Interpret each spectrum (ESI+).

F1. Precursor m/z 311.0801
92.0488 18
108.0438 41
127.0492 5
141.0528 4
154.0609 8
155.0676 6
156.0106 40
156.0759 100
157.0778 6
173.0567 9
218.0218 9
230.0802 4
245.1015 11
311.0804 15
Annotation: [M+H]+ of C12H14N4O4S, probably Sulfadimethoxine, COc1cc(NS(=O)(=O)c2ccc(N)cc2)nc(OC)n1. (p = 0.79). Retention time: 241 s.
Ranked candidates for C12H14N4O4S [M+H]+: Sulfadimethoxine, COc1cc(NS(=O)(=O)c2ccc(N)cc2)nc(OC)n1, p=79%; sulphamoprine, COc1cc(OC)nc(NS(=O)(=O)c2ccc(N)cc2)n1, p=9%; Sulfadoxine, COc1ncnc(NS(=O)(=O)c2ccc(N)cc2)c1OC, p=5%; other, p=7%
Peak formulas, by exact mass: 92.0488 = C6H6N+; 108.0438 = C6H6NO+; 127.0492 = C5H7N2O2+; 154.0609 = C6H8N3O2+; 156.0106 = C6H6NO2S+; 156.0759 = C6H10N3O2+; 173.0567 = C6H9N2O4+; 245.1015 = C12H13N4O2+ (loss of H2O2S); 311.0804 = C12H15N4O4S+ (precursor)

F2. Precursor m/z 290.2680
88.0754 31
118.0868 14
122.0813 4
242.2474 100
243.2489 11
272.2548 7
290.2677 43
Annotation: Ion C16H36NO3+, likely [M+H]+ of C16H35NO3; structure open. Likely class: Organonitrogen compounds. (p = 0.81). Retention time: 323 s.
Ranked candidates for C16H35NO3 [M+H]+: N,N-bis(2-hydroxyethyl)dodecan-1-amine oxide, CCCCCCCCCCCC[N+]([O-])(CCO)CCO, p=46%; other, p=54%
Peak formulas, by exact mass: 88.0754 = C4H10NO+; 118.0868 = C5H12NO2+; 122.0813 = C4H12NO3+; 242.2474 = C15H32NO+ (loss of CH4O2); 290.2677 = C16H36NO3+ (precursor)

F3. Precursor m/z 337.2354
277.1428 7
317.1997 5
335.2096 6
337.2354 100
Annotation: Tentative composition C20H33O4+. This scan alone may not settle the call. Retention time: 349 s.

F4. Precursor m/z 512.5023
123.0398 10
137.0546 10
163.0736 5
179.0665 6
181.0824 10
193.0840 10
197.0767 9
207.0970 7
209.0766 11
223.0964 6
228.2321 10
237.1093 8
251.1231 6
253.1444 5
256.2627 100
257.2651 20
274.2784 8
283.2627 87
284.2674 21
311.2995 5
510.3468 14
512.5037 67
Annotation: Tentative composition C32H66NO3+. This scan alone may not settle the call. (p = 0.78). Retention time: 546 s.
Peak formulas, by exact mass: 228.2321 = C14H30NO+; 256.2627 = C16H34NO+; 283.2627 = C18H35O2+; 512.5037 = C32H66NO3+ (precursor)

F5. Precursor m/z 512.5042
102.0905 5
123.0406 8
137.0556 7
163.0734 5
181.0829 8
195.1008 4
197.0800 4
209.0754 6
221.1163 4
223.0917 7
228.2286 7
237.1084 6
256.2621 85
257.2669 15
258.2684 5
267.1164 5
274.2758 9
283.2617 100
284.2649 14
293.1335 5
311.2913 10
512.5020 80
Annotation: Tentative composition C32H66NO3+. This scan alone may not settle the call. (p = 0.75). Retention time: 549 s.
Peak formulas, by exact mass: 102.0905 = C5H12NO+; 256.2621 = C16H34NO+; 274.2758 = C16H36NO2+; 283.2617 = C18H35O2+; 311.2913 = C20H39O2+; 512.5020 = C32H66NO3+ (precursor)

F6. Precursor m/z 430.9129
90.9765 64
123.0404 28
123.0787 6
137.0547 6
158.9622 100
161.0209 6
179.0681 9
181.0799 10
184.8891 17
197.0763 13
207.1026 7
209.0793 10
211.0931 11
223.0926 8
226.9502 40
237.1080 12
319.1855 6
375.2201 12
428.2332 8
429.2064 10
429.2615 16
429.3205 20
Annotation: Reads as inorganic or metal-containing ion. This scan alone may not settle the call. (p = 0.76). Retention time: 614 s.

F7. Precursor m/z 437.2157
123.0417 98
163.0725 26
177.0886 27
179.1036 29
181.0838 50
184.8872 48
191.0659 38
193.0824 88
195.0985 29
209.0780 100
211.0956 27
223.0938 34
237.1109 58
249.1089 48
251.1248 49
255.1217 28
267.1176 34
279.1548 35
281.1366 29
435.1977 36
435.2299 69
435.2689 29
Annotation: Ion C21H34NaO8+, likely [M+Na]+ of C21H34O8; structure open. This scan alone may not settle the call. (p = 0.84). Retention time: 621 s.
Peak formulas, by exact mass: 163.0725 = C8H12NaO2+; 177.0886 = C9H14NaO2+; 179.1036 = C9H16NaO2+; 191.0659 = C9H12NaO3+; 249.1089 = C12H18NaO4+; 251.1248 = C12H20NaO4+; 267.1176 = C12H20NaO5+; 279.1548 = C14H24NaO4+

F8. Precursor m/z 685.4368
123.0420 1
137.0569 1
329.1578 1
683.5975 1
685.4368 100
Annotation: Composition C42H63NaO4P+; not identified further. This ion alone may not settle the call. Retention time: 660 s.

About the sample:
Acquired on: maXis
Preparation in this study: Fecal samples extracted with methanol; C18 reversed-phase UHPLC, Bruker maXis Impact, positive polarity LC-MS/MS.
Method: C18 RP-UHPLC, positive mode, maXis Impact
Run type: standard
Material: standard mix
Project: SEED Mouse Fecal
Keywords: mouse, fecal, SEED
